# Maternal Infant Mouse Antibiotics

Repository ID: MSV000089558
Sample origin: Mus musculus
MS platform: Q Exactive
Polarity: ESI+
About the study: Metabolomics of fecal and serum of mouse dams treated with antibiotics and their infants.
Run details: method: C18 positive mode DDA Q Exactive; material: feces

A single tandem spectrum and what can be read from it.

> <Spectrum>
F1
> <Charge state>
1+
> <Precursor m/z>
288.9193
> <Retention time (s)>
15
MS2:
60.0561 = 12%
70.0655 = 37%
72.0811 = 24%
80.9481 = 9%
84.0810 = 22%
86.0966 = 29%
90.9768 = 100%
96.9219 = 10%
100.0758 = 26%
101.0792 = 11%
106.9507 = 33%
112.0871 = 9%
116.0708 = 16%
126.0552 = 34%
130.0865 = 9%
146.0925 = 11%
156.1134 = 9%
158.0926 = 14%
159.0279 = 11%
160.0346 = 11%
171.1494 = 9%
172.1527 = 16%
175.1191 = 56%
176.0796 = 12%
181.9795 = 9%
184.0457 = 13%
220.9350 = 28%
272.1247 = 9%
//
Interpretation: Low-mass fragments fit 86.0966 C5H12N+, 84.0810 C5H10N+, 72.0811 C4H10N+, 70.0655 C4H8N+.
